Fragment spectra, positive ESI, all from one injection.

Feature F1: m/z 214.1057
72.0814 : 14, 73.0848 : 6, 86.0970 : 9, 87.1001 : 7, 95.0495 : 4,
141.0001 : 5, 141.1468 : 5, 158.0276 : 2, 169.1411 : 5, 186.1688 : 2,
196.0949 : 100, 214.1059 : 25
Losses from the precursor: H2O to 196.0949. Fragments with one fitting formula: 86.0970 C5H12N+. No formula scored well. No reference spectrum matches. RT = 144 s

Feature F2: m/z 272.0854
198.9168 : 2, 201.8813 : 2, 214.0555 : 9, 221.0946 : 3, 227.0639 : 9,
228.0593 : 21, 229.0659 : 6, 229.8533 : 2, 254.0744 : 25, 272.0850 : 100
Likely formula C14H13N3OS ([M+H]+, ion C14H14N3OS+). Confidence 0.79. RT = 146 s.
Peak formulas, by exact mass: 272.0850: C14H14N3OS+ precursor | 254.0744: C14H12N3S+ | 228.0593: C12H10N3S+ | 227.0639: C13H11N2S+ | 221.0946: C14H11N3+• | 214.0555: C12H10N2S+•

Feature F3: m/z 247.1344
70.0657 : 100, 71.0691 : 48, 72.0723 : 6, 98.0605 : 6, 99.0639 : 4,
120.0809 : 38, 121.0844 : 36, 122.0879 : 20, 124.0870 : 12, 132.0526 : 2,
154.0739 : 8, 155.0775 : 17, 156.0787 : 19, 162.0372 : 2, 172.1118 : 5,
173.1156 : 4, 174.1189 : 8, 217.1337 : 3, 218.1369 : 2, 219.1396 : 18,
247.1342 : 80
Losses from the precursor: CO to 219.1396. Fragments with one fitting formula: 172.1118 C12H14N+, 124.0870 C6H10N3+, 98.0605 C5H8NO+. No formula scored well. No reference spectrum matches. RT = 149 s

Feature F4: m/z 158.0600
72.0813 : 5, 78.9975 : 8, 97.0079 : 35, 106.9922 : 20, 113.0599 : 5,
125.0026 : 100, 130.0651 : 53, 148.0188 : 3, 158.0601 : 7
Composition C10H8NO+; not identified further. RT = 151 s

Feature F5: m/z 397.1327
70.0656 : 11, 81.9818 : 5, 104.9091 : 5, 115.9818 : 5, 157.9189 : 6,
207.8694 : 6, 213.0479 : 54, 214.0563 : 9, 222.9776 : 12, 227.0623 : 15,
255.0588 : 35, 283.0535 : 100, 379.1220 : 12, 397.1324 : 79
Likely formula C20H20N4O3S ([M+H]+, ion C20H21N4O3S+). Confidence 0.73. RT = 151 s.
Peak formulas, by exact mass: 397.1324: C20H21N4O3S+ precursor | 379.1220: C20H19N4O2S+ | 283.0535: C15H11N2O2S+ | 255.0588: C14H11N2OS+ | 213.0479: C12H9N2S+ | 70.0656: C4H8N+

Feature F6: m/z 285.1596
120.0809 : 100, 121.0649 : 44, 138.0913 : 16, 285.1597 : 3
[M+H]+ of C17H20N2O2; best candidate, uncertain: 2-amino-N-[2-(4-hydroxyphenyl)ethyl]-3-phenylpropanamide, NC(Cc1ccccc1)C(=O)NCCc1ccc(O)cc1. Likely class: Carboxylic acids and derivatives. Confidence 0.63. RT = 152 s.
Peak formulas, by exact mass: 285.1597: C17H21N2O2+ precursor | 138.0913: C8H12NO+ | 121.0649: C8H9O+ | 120.0809: C8H10N+
Structure candidates for C17H20N2O2 [M+H]+, most likely first: 2-amino-N-[2-(4-hydroxyphenyl)ethyl]-3-phenylpropanamide, NC(Cc1ccccc1)C(=O)NCCc1ccc(O)cc1 (63%) | other (37%)

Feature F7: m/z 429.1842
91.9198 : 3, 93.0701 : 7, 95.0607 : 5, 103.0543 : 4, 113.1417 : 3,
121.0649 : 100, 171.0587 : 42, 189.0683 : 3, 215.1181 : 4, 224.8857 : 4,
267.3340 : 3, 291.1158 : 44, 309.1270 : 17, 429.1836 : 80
Tentative composition C23H29N2O4S+. Confidence 0.54. RT = 154 s.
Peak formulas, by exact mass: 429.1836: C23H29N2O4S+ precursor | 309.1270: C15H21N2O3S+ | 291.1158: C15H19N2O2S+ | 215.1181: C13H15N2O+ | 171.0587: C7H11N2OS+ | 121.0649: C8H9O+ | 95.0607: C5H7N2+ | 93.0701: C7H9+

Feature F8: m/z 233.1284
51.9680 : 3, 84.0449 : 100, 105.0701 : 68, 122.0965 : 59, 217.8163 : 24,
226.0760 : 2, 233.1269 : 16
Likely 5-oxo-N-(2-phenylethyl)pyrrolidine-2-carboxamide, O=C1CCC(C(=O)NCCc2ccccc2)N1 (C13H16N2O2, [M+H]+). Likely class: Carboxylic acids and derivatives. Confidence 0.75. RT = 154 s.
Peak formulas, by exact mass: 233.1269: C13H17N2O2+ precursor | 122.0965: C8H12N+ (piece *NCCc1ccccc1) | 105.0701: C8H9+ (piece *CCc1ccccc1) | 84.0449: C4H6NO+ (piece *C1CCC(=O)N1)
Structure candidates for C13H16N2O2 [M+H]+, most likely first: 5-oxo-N-(2-phenylethyl)pyrrolidine-2-carboxamide, O=C1CCC(C(=O)NCCc2ccccc2)N1 (75%) | other (25%)

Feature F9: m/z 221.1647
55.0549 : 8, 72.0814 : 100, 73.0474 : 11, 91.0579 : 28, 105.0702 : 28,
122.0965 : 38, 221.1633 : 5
Likely 2-amino-3-methyl-N-(2-phenylethyl)butanamide, CC(C)C(N)C(=O)NCCc1ccccc1 (C13H20N2O, [M+H]+). Likely class: Carboxylic acids and derivatives. Confidence 0.72. RT = 154 s.
Peak formulas, by exact mass: 221.1633: C13H21N2O+ precursor | 122.0965: C8H12N+ (piece *NCCc1ccccc1) | 105.0702: C8H9+ (piece *CCc1ccccc1) | 72.0814: C4H10N+ valine immonium | 55.0549: C4H7+
Structure candidates for C13H20N2O [M+H]+, most likely first: 2-amino-3-methyl-N-(2-phenylethyl)butanamide, CC(C)C(N)C(=O)NCCc1ccccc1 (72%) | other (28%)

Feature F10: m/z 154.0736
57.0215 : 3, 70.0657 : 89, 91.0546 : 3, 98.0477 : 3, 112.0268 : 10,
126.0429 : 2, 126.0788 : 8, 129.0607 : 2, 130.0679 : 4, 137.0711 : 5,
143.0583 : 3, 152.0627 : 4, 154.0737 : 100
Losses from the precursor: C3H6 to 112.0268. Fragments with one fitting formula: 137.0711 C7H9N2O+. No formula scored well. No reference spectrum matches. RT = 155 s

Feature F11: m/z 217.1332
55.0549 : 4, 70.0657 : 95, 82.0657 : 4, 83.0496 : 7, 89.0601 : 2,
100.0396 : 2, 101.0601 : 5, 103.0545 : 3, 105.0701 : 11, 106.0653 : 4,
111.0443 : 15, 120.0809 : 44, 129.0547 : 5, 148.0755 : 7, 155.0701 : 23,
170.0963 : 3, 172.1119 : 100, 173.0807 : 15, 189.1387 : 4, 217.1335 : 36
Likely formula C13H16N2O ([M+H]+, ion C13H17N2O+). Confidence 0.75. RT = 156 s.
Peak formulas, by exact mass: 217.1335: C13H17N2O+ precursor | 189.1387: C12H17N2+ | 172.1119: C12H14N+ | 148.0755: C9H10NO+ | 120.0809: C8H10N+ | 105.0701: C8H9+ | 83.0496: C5H7O+ | 82.0657: C5H8N+ | 70.0657: C4H8N+

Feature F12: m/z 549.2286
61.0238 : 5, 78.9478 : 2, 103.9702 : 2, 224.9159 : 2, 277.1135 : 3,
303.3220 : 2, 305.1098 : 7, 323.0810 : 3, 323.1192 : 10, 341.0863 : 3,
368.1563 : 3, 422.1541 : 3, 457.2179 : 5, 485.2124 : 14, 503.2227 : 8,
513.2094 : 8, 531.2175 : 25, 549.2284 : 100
Losses from the precursor: 2 H2O to 513.2094, CH2O2 to 503.2227, CH2O2 + H2O to 485.2124. No formula scored well. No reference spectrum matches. RT = 157 s

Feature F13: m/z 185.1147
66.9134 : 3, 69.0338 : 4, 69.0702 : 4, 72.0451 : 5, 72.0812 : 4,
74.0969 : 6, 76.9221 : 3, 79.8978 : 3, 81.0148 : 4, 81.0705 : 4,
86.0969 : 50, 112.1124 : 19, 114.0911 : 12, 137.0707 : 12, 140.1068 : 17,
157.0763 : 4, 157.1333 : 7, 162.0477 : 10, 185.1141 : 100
Fragments with one fitting formula: 140.1068 C8H14NO+, 114.0911 C6H12NO+, 112.1124 C7H14N+. No formula scored well. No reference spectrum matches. RT = 158 s

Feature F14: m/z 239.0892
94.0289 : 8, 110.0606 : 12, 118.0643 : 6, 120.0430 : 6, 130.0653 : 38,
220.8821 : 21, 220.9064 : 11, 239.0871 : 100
Fragments with one fitting formula: 130.0653 C9H8N+, 110.0606 C6H8NO+, 94.0289 C5H4NO+. No formula scored well. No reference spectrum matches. RT = 159 s

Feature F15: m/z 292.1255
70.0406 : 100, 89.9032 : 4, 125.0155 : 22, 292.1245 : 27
Tentative composition C12H19N3NaO4+. A better scan would help confirm this. Confidence 0.84. RT = 162 s

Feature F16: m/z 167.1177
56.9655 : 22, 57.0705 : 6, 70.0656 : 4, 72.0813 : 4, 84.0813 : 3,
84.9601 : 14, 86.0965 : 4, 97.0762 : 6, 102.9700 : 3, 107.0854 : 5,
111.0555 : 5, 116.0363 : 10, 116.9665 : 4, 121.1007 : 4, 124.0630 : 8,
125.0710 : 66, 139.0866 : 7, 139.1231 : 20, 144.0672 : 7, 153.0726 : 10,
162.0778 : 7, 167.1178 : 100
Likely formula C9H14N2O ([M+H]+, ion C9H15N2O+). Confidence 0.88. RT = 162 s.
Peak formulas, by exact mass: 167.1178: C9H15N2O+ precursor | 139.1231: C8H15N2+ | 139.0866: C7H11N2O+ | 125.0710: C6H9N2O+ | 124.0630: C6H8N2O+• | 111.0555: C5H7N2O+ | 107.0854: C8H11+ | 97.0762: C5H9N2+ | 86.0965: C5H12N+ | 84.0813: C5H10N+ | 72.0813: C4H10N+ | 70.0656: C4H8N+ | 57.0705: C4H9+
Structure candidates for C9H14N2O [M+H]+, most likely first: 3-Isobutyl-2-methoxypyrazine, COc1nccnc1CC(C)C (25%) | other (75%)

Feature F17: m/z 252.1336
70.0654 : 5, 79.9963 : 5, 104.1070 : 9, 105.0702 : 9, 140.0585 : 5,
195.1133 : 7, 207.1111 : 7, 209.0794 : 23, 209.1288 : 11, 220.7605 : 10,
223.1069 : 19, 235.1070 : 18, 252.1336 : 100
Likely formula C12H17N3O3 ([M+H]+, ion C12H18N3O3+). Confidence 0.83. RT = 163 s.
Peak formulas, by exact mass: 252.1336: C12H18N3O3+ precursor | 235.1070: C12H15N2O3+ | 209.1288: C11H17N2O2+ | 209.0794: C9H11N3O3+• | 195.1133: C10H15N2O2+ | 140.0585: C6H8N2O2+• | 105.0702: C8H9+ | 104.1070: C5H14NO+ | 70.0654: C4H8N+

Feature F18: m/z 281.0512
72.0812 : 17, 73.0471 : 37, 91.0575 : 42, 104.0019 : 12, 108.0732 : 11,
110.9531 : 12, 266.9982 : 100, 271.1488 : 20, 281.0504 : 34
Likely siloxane background ion. Confidence 0.95. RT = 163 s

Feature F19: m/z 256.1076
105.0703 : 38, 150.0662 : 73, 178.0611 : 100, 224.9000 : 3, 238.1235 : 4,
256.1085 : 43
Likely formula C14H13N3O2 ([M+H]+, ion C14H14N3O2+). A better scan would help confirm this. Confidence 0.78. RT = 163 s.
Peak formulas, by exact mass: 256.1085: C14H14N3O2+ precursor | 178.0611: C8H8N3O2+ | 150.0662: C7H8N3O+ | 105.0703: C8H9+
Structure candidates for C14H13N3O2 [M+H]+, most likely first: Cc1c(O)n2ncc(Cc3ccccc3)c2[nH]c1=O (20%) | other (80%)

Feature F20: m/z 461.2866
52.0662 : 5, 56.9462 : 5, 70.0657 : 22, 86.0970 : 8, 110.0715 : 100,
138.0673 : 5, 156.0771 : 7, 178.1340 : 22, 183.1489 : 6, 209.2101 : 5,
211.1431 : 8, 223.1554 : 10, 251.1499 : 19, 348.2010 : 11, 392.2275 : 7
Tentative composition C23H37N6O4+. A better scan would help confirm this. Confidence 0.73. RT = 164 s.
Peak formulas, by exact mass: 251.1499: C12H19N4O2+ | 223.1554: C11H19N4O+ | 183.1489: C10H19N2O+ | 178.1340: C10H16N3+ | 156.0771: C6H10N3O2+ | 110.0715: C5H8N3+ | 86.0970: C5H12N+ | 70.0657: C4H8N+

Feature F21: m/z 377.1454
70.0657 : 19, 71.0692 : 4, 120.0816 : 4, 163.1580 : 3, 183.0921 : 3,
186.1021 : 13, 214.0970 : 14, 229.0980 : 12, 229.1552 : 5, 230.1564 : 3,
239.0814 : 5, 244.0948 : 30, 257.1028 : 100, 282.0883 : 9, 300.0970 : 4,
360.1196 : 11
Likely Riboflavin, Cc1cc2nc3c(=O)[nH]c(=O)nc-3n(CC(O)C(O)C(O)CO)c2cc1C (C17H20N4O6, [M+H]+). Likely class: Pteridines and derivatives. Confidence 0.80. RT = 164 s.
Peak formulas, by exact mass: 360.1196: C17H18N3O6+ | 282.0883: C15H12N3O3+ | 239.0814: C14H11N2O2+ | 229.0980: C13H13N2O2+ | 214.0970: C12H12N3O+ | 186.1021: C11H12N3+ | 120.0816: C8H10N+ | 70.0657: C4H8N+
Structure candidates for C17H20N4O6 [M+H]+, most likely first: Riboflavin, Cc1cc2nc3c(=O)[nH]c(=O)nc-3n(CC(O)C(O)C(O)CO)c2cc1C (80%) | other (20%)

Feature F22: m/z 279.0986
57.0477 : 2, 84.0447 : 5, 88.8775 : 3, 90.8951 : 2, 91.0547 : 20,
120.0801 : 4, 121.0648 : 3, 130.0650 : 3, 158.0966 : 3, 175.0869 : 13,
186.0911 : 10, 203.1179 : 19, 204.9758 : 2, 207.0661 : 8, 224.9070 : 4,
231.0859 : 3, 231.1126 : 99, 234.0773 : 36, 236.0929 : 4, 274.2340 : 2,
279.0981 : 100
Losses from the precursor: CH3NO to 234.0773. Fragments with one fitting formula: 91.0547 C7H7+. No formula scored well. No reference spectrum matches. RT = 165 s

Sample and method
Organism or sample type: Escherichia coli
Mass spectrometer: Q Exactive HF
Study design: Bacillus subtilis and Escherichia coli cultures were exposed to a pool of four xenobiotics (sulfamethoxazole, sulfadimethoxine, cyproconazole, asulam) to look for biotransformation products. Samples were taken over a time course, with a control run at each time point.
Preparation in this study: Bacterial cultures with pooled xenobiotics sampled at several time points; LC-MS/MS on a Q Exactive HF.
This injection: method: Q Exactive HF; time: time point 9
Dataset: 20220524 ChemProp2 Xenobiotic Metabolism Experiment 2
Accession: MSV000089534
